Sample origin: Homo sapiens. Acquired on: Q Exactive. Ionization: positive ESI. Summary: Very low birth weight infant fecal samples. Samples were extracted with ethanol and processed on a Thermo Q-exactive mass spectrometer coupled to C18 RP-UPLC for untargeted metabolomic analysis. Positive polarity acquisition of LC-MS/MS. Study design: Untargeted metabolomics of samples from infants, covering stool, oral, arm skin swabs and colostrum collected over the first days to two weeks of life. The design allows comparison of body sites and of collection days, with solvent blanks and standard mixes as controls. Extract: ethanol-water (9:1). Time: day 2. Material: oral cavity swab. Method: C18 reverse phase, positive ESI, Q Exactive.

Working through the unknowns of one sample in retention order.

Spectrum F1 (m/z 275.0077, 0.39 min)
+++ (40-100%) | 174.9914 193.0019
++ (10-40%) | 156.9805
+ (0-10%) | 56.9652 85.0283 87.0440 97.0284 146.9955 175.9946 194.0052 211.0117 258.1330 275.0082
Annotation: Reads as metal adduct ion.

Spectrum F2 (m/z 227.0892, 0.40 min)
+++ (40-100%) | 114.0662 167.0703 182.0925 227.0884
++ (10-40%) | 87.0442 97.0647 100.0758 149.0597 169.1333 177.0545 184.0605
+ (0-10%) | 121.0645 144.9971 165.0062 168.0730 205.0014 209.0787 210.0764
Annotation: Best ion formula, uncertain: C9H16NaO5+. Another ion of the same compound would help confirm this.

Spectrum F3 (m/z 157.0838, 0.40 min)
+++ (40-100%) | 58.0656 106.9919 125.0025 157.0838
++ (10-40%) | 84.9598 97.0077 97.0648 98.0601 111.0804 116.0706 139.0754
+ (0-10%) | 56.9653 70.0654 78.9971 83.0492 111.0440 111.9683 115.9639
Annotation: Best ion formula, uncertain: C6H14NaO3+. This scan alone may not settle the call. Much of the strong signal is not assigned to this ion.

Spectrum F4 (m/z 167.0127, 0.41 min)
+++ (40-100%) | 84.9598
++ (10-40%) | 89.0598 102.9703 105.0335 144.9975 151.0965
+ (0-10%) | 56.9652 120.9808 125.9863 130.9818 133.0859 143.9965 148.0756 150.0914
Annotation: Reads as inorganic or metal-containing ion. This scan alone may not settle the call.

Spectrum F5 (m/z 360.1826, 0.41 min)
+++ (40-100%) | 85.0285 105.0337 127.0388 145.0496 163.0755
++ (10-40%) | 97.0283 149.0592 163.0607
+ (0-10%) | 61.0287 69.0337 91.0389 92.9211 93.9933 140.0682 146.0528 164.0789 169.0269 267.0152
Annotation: By mass alone: 91.0389 C3H7O3+, 85.0285 C4H5O2+, 69.0337 C4H5O+. No confident formula. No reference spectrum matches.

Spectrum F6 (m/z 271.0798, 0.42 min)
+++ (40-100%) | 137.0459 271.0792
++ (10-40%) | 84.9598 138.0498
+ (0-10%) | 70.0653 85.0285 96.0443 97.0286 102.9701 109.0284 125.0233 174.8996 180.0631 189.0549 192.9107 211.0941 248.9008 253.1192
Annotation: By mass alone: 137.0459 C5H5N4O+, 125.0233 C6H5O3+, 109.0284 C6H5O2+, 97.0286 C5H5O2+, 85.0285 C4H5O2+, 70.0653 C4H8N+. No confident formula. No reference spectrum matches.

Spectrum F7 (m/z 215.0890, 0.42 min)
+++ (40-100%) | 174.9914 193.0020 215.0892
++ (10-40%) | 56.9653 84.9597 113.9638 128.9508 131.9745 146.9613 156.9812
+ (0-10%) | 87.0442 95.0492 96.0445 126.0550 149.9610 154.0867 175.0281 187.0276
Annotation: Best ion formula, uncertain: C8H16NaO5+. The call may need more than this one scan. Much of the strong signal is not assigned to this ion.

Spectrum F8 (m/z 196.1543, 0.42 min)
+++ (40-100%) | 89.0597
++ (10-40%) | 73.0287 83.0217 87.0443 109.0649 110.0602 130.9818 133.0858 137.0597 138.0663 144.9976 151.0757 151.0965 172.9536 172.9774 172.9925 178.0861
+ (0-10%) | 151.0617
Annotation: Mass differences fit C2H7N to 151.0965. Best ion formula, uncertain: C8H22NO4+.

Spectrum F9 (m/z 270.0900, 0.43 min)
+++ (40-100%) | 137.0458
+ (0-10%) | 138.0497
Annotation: Tentatively Inosine, O=c1nc[nH]c2c1ncn2C1OC(CO)C(O)C1O (C10H12N4O5, [M+H]+). What was isolated is the M+1 isotope of that ion.

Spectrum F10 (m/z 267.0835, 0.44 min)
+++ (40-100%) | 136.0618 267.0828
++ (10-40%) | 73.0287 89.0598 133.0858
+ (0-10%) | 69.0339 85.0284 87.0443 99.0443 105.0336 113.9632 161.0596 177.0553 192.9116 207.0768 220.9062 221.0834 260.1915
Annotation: Best ion formula, uncertain: C11H16NaO6+. Possibly formed in the source.

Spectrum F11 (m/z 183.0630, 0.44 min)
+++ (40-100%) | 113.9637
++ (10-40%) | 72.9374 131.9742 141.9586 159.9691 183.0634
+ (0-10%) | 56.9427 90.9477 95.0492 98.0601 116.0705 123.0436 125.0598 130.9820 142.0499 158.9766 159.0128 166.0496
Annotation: Ion formula C7H12NaO4+; adduct and structure open. Another ion of the same compound would help confirm this. Much of the strong signal is not assigned to this ion.

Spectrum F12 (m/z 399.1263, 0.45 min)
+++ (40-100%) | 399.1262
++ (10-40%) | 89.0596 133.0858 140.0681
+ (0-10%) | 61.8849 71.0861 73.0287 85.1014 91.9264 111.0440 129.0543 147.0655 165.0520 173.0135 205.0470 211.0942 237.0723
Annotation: Mass differences fit C6H10O5 to 237.0723. Best ion formula, uncertain: C16H24NaO10+.

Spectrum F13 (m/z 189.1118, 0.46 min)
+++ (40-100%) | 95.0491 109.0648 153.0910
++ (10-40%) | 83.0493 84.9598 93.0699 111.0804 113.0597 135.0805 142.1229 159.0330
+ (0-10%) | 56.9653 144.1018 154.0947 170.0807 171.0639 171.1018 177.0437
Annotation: Mass differences fit 2 H2O to 153.0910, 3 H2O to 135.0805. Likely formula C9H16O4 ([M+H]+, ion C9H17O4+).

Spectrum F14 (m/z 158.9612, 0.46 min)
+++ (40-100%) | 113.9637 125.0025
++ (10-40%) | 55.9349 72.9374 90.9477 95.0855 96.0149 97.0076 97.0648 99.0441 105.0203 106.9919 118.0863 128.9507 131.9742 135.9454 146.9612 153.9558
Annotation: Reads as inorganic or metal-containing ion.

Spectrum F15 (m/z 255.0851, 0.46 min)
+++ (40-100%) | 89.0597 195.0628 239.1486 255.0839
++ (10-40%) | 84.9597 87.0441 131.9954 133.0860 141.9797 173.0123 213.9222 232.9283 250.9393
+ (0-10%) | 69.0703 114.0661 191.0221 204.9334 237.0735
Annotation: By mass alone: 133.0860 C6H13O3+, 114.0661 C4H8N3O+, 89.0597 C4H9O2+, 87.0441 C4H7O2+, 69.0703 C5H9+. No confident formula. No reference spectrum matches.

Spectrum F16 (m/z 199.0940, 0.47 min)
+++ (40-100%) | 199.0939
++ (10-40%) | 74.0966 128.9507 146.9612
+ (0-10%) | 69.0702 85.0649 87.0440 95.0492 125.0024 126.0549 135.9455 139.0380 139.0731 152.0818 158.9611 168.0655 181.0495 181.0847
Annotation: Mass differences fit H2O to 181.0847, C2H4O2 to 139.0731. Likely formula C8H16O4 ([M+Na]+, ion C8H16NaO4+).

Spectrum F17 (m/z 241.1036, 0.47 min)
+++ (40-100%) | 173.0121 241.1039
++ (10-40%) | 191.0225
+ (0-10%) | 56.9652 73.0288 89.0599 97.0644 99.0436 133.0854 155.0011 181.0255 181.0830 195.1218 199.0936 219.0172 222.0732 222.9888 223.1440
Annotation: By mass alone: 89.0599 C4H9O2+, 73.0288 C3H5O2+. No confident formula. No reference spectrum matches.

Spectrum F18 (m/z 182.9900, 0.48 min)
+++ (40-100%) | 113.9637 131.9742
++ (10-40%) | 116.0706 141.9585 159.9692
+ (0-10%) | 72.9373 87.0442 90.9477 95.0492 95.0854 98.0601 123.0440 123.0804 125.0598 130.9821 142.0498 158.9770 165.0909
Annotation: Reads as inorganic or metal-containing ion. This scan alone may not settle the call.

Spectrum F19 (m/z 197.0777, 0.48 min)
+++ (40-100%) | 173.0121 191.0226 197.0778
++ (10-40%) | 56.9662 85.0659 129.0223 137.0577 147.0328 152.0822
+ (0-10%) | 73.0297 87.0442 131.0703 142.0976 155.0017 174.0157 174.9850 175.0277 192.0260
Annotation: Mass differences fit C2H4O2 to 137.0577. Best ion formula, uncertain: C8H14NaO4+. This scan alone may not settle the call. Much of the strong signal is not assigned to this ion.

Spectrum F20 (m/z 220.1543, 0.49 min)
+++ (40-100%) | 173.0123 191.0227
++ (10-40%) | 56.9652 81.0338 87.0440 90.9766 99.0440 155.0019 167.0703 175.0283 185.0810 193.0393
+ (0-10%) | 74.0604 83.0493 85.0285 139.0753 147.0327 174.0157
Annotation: Ion formula C10H22NO4+; adduct and structure open. This scan alone may not settle the call. Much of the strong signal is not assigned to this ion.

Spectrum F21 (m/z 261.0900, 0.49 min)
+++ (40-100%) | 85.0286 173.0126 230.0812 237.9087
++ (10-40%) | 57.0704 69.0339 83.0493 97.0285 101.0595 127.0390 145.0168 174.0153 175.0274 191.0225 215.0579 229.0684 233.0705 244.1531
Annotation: By mass alone: 127.0390 C6H7O3+, 97.0285 C5H5O2+, 85.0286 C4H5O2+, 83.0493 C5H7O+, 69.0339 C4H5O+, 57.0704 C4H9+. No confident formula. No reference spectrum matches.

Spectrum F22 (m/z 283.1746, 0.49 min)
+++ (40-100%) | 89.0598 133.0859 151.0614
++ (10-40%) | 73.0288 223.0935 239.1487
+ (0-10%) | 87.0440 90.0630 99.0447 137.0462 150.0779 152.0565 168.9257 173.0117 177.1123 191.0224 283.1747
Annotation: Likely Hexaethylene glycol, OCCOCCOCCOCCOCCOCCO (C12H26O7, [M+H]+). Class: Organooxygen compounds.
Chance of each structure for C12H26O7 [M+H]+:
- Hexaethylene glycol, OCCOCCOCCOCCOCCOCCO (77%)
- other (23%)

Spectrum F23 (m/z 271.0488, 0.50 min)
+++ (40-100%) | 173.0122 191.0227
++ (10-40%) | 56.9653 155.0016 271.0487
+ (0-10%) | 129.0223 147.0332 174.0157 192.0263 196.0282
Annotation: Reads as metal adduct ion.

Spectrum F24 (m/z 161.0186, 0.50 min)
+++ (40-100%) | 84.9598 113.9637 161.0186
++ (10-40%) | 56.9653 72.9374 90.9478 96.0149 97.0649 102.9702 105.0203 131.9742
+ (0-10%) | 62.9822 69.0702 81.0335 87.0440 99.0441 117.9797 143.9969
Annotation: No confident formula. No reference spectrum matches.

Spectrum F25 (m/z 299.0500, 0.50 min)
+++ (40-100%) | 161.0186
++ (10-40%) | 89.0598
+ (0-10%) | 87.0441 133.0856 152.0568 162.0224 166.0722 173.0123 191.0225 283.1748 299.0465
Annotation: By mass alone: 89.0598 C4H9O2+. Candidate ion formulas, none certain: C14H16ClO3S+, score 0.09. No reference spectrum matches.
